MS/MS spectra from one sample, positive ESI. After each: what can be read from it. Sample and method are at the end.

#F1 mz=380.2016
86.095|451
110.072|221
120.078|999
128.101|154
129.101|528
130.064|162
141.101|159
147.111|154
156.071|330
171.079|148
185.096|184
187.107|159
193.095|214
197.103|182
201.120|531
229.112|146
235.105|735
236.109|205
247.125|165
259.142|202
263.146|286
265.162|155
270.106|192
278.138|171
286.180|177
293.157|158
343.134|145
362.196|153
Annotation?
Fragments with one fitting formula: 147.111 C6H15N2O2+, 130.064 C9H8N+, 86.095 C5H12N+. tR 3.2 min.

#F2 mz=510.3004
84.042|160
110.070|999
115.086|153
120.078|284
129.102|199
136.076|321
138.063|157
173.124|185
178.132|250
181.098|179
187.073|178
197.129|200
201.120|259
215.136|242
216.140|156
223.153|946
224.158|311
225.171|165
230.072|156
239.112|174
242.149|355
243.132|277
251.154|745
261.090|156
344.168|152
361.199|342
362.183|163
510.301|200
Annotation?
Likely formula C23H39N7O6 ([M+H]+, ion C23H40N7O6+). tR 3.2 min.
Fragment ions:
110.070 C5H8N3+
115.086 C5H11N2O+
129.102 C6H13N2O+
178.132 C10H16N3+
187.073 C12H11O2+
230.072 C17H10O+•
239.112 C10H15N4O3+
242.149 C11H20N3O3+
261.090 C18H13O2+
344.168 C14H24N4O6+•
510.301 precursor

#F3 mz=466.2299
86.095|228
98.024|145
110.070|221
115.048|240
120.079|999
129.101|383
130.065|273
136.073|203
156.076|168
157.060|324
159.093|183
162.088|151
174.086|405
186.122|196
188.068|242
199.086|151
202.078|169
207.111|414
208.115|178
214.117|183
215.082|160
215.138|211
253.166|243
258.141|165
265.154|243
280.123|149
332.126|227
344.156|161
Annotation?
Likely formula C21H31N5O7 ([M+H]+, ion C21H32N5O7+). tR 3.2 min.
Candidates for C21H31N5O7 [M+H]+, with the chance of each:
CC(C)C(NC(=O)C(Cc1ccccc1)NC(=O)C(CO)NC(=O)C(N)CC(N)=O)C(=O)O (in silico) (0.15)
not listed (0.85)
Fragment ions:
98.024 C4H4NO2+
110.070 C5H8N3+
120.079 C8H10N+
129.101 C6H13N2O+
130.065 C9H8N+
156.076 C6H10N3O2+
157.060 C6H9N2O3+
174.086 C6H12N3O3+
186.122 C8H16N3O2+
188.068 C11H10NO2+
207.111 C11H15N2O2+
214.117 C9H16N3O3+
215.138 C10H19N2O3+
253.166 C14H23NO3+•
258.141 C11H20N3O4+
265.154 C14H21N2O3+
280.123 C8H18N5O6+
332.126 C19H16N4O2+•
344.156 C18H22N3O4+

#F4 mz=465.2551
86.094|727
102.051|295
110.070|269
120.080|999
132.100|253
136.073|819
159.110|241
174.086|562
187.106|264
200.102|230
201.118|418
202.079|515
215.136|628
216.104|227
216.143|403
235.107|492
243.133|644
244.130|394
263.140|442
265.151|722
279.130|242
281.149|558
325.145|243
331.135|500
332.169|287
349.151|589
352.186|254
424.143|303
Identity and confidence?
Fragments with one fitting formula: 120.080 C8H10N+, 110.070 C5H8N3+. tR 3.1 min.

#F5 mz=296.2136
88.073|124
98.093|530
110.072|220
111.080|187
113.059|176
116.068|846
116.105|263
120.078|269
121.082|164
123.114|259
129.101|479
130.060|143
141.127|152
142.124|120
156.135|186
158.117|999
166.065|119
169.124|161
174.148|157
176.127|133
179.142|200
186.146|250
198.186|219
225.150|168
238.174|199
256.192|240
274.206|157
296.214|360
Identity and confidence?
Unassigned. tR 3.1 min.

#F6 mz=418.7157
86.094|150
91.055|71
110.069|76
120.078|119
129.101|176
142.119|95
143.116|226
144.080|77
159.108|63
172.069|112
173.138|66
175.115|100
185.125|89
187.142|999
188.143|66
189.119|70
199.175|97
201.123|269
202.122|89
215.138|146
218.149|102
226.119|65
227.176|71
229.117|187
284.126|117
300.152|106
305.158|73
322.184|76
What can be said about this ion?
Fragments with one fitting formula: 173.138 C7H17N4O+, 172.069 C6H10N3O3+, 144.080 C10H10N+. tR 3.2 min.

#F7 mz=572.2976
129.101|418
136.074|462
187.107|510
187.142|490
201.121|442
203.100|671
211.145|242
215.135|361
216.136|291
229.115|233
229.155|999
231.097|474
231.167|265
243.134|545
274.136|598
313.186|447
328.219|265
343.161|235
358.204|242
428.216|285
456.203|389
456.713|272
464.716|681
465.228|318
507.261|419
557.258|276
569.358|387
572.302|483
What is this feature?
Fragments with one fitting formula: 129.101 C6H13N2O+. tR 3.1 min.

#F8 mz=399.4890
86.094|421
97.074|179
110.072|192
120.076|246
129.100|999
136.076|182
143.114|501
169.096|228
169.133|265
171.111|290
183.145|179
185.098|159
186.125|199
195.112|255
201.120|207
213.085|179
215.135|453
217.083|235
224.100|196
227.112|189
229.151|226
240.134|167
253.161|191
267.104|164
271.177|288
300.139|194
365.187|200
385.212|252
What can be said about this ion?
Fragments with one fitting formula: 169.133 C9H17N2O+, 136.076 C8H10NO+. tR 3.2 min.

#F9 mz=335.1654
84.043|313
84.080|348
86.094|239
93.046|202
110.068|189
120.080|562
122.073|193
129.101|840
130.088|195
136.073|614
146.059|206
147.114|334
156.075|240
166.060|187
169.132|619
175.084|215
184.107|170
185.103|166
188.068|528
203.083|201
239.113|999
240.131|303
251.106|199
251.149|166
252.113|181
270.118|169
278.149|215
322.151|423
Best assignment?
Fragments with one fitting formula: 156.075 C6H10N3O2+, 120.080 C8H10N+, 84.080 C5H10N+, 84.043 C4H6NO+. tR 3.1 min.

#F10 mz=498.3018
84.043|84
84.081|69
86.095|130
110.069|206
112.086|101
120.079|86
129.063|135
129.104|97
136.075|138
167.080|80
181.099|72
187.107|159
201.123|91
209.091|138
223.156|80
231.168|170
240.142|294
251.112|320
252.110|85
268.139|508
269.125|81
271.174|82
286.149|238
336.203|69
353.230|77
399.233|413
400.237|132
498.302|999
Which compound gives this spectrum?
Likely formula C22H39N7O6 ([M+H]+, ion C22H40N7O6+). This scan alone may not settle the call. tR 3.1 min.
Candidates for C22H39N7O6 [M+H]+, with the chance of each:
CC(C)CC(NC(=O)C(CCCNC(=N)N)NC(=O)C1CCC(=O)N1)C(=O)NC(C(=O)O)C(C)C (in silico) (0.11)
CCC(C)C(NC(=O)C(CCCNC(=N)N)NC(=O)C1CCC(=O)N1)C(=O)NC(C(=O)O)C(C)C (in silico) (0.04)
not listed (0.85)
Fragment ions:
84.081 C5H10N+
86.095 C5H12N+
112.086 C5H10N3+
120.079 C8H10N+
136.075 C8H10NO+
167.080 C8H11N2O2+
181.099 C14H13+
187.107 C8H15N2O3+
201.123 C9H17N2O3+
209.091 C10H13N2O3+
223.156 C13H21NO2+•
231.168 C11H23N2O3+
251.112 C11H15N4O3+
268.139 C11H18N5O3+
271.174 C12H23N4O3+
286.149 C11H20N5O4+
399.233 C17H31N6O5+ (loss of C5H9NO)
498.302 precursor

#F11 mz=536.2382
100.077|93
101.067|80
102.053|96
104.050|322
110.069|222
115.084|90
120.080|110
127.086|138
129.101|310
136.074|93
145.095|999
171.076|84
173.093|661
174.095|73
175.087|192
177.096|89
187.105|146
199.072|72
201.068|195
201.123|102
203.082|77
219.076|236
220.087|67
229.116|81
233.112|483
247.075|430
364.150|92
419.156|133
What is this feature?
Tentative composition C21H38N5O9S+. tR 3.1 min.
Fragment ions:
120.080 C8H10N+
127.086 C6H11N2O+
129.101 C6H13N2O+
136.074 C8H10NO+
171.076 C7H11N2O3+
173.093 C10H11N3+•
201.123 C9H17N2O3+
219.076 C11H11N2O3+
229.116 C10H17N2O4+
233.112 C9H17N2O5+
364.150 C14H26N3O6S+
419.156 C16H27N4O7S+

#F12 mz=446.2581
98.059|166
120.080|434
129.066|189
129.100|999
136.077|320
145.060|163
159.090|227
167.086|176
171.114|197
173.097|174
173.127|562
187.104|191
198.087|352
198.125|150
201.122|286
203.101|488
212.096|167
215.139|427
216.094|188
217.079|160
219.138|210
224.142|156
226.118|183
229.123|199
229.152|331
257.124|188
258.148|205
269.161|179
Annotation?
Fragments with one fitting formula: 159.090 C10H11N2+, 145.060 C5H9N2O3+, 120.080 C8H10N+. tR 3.1 min.

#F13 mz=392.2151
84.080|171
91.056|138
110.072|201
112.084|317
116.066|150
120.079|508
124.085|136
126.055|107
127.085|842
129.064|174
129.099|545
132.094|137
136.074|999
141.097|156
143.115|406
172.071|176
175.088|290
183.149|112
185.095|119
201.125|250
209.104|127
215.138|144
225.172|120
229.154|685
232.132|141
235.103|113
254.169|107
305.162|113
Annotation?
Likely formula C20H29N3O5 ([M+H]+, ion C20H30N3O5+). This scan alone may not settle the call. tR 3.2 min.
Candidates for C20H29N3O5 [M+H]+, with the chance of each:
Tyr-Pro-Ile, CCC(C)C(NC(=O)C1CCCN1C(=O)C(N)Cc1ccc(O)cc1)C(=O)O (0.15)
Tyr-Pro-Leu, CC(C)CC(NC(=O)C1CCCN1C(=O)C(N)Cc1ccc(O)cc1)C(=O)O (0.08)
not listed (0.77)
Fragment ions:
84.080 C5H10N+
120.079 C8H10N+
127.085 C6H11N2O+
129.064 C5H9N2O2+
172.071 C6H10N3O3+
185.095 C13H13O+
201.125 C14H17O+
209.104 C11H15NO3+•
215.138 C10H19N2O3+
229.154 C11H21N2O3+
232.132 C14H18NO2+
254.169 C9H24N3O5+

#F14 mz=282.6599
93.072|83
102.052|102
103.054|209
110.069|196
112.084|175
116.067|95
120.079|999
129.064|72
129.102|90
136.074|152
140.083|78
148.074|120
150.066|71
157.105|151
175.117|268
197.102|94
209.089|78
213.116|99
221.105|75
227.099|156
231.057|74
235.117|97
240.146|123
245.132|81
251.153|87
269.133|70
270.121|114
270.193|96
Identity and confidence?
Unknown. tR 3.1 min.

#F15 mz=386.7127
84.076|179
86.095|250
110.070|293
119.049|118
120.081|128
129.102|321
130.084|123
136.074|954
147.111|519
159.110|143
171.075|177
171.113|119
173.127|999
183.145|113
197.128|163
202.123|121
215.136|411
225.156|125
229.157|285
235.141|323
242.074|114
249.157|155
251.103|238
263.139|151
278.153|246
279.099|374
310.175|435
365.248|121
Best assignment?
Fragments with one fitting formula: 147.111 C6H15N2O2+, 129.102 C6H13N2O+, 120.081 C8H10N+, 110.070 C5H8N3+, 86.095 C5H12N+. tR 3.2 min.

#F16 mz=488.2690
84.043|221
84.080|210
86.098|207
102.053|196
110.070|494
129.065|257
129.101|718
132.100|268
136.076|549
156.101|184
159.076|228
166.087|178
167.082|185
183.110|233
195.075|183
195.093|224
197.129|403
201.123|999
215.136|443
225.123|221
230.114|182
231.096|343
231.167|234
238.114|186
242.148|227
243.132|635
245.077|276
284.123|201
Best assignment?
Tentative composition C21H38N5O8+. This scan alone may not settle the call. tR 3.1 min.
Fragment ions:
84.043 C4H6NO+
84.080 C5H10N+
110.070 C5H8N3+
129.065 C5H9N2O2+
129.101 C6H13N2O+
132.100 C6H14NO2+
156.101 C8H14NO2+
159.076 C6H11N2O3+
183.110 C7H13N5O+•
195.075 C9H11N2O3+
215.136 C10H19N2O3+
225.123 C11H17N2O3+
231.096 C9H15N2O5+
242.148 C11H20N3O3+
243.132 C11H19N2O4+
245.077 C12H11N3O3+•

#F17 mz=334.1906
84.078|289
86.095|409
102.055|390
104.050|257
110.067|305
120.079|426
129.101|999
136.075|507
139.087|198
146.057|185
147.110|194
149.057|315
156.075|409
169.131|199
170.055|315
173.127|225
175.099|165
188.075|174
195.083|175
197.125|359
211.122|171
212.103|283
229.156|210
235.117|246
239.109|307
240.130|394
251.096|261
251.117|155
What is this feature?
Fragments with one fitting formula: 156.075 C6H10N3O2+, 136.075 C8H10NO+, 120.079 C8H10N+, 102.055 C4H8NO2+, 86.095 C5H12N+. tR 3.1 min.

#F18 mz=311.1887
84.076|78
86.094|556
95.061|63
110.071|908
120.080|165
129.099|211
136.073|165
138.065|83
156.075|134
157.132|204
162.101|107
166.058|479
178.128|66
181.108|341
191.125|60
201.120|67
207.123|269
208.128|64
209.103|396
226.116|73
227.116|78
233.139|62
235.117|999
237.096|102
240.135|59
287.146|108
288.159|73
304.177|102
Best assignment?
Fragments with one fitting formula: 162.101 C9H12N3+, 138.065 C6H8N3O+, 120.080 C8H10N+, 95.061 C5H7N2+. tR 3.2 min.

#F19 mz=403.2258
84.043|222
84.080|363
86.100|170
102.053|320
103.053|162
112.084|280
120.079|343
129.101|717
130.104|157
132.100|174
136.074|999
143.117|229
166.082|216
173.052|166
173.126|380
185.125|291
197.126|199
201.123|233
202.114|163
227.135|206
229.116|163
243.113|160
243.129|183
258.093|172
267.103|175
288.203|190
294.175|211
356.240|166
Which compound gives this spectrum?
Fragments with one fitting formula: 143.117 C7H15N2O+, 120.079 C8H10N+, 103.053 C8H7+, 84.080 C5H10N+, 84.043 C4H6NO+. tR 3.1 min.

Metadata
Source: Homo sapiens
Acquired on: maXis
Material: sputum
Method: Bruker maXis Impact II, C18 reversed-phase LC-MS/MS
Extract: ethyl acetate and methanol
Clinical group: cystic fibrosis
Project: Longitudinal CF Sputum Samples
Keywords: Cystic Fibrosis
MassIVE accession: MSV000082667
